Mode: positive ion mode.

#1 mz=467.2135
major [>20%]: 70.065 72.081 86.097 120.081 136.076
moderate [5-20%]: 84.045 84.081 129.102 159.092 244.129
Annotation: Best ion formula, uncertain: C21H31N4O8+. This ion alone may not settle the call. Estimated probability 0.57. Observed at 2.0 min.

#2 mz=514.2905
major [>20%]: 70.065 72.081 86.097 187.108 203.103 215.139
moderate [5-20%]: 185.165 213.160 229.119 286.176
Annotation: Formula candidates: C28H40N3O6+, score 0.09. Low-mass fragments fit 86.097 C5H12N+, 72.081 C4H10N+, 70.065 C4H8N+. Observed at 2.1 min.

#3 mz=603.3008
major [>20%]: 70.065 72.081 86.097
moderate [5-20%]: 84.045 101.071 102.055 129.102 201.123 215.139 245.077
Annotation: Best ion formula, uncertain: C25H43N6O11+. The call may need more than this one scan. Estimated probability 0.54. Observed at 2.1 min.

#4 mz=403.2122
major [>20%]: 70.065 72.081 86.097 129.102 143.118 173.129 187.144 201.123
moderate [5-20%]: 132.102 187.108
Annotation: Low-mass fragments fit 86.097 C5H12N+, 72.081 C4H10N+, 70.065 C4H8N+. Observed at 2.1 min.

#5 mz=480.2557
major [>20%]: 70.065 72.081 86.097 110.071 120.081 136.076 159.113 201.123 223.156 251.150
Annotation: Formula candidates: C20H38N3O10+, score 0.21. Low-mass fragments fit 86.097 C5H12N+, 72.081 C4H10N+, 70.065 C4H8N+. Observed at 2.1 min.

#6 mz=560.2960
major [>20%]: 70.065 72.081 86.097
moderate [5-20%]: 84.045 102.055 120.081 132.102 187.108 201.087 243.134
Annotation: Best ion formula, uncertain: C24H42N5O10+. A better scan would help confirm this. Estimated probability 0.65. Observed at 2.1 min.

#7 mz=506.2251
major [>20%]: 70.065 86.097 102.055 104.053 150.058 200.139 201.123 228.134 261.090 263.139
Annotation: Best ion formula, uncertain: C20H36N5O8S+. A better scan would help confirm this. Estimated probability 0.53. Observed at 2.1 min.

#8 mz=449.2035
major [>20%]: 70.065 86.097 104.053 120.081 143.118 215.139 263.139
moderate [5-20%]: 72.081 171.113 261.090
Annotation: Best ion formula, uncertain: C18H33N4O7S+. Estimated probability 0.78. Observed at 2.1 min.

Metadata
Species: Mus musculus
Mass spectrometer: Q Exactive
Preparation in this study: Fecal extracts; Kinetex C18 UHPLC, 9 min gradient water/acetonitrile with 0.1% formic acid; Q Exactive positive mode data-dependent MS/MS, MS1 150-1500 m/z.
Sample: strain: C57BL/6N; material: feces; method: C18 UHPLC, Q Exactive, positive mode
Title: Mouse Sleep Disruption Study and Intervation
Tags: Sleep Disruption
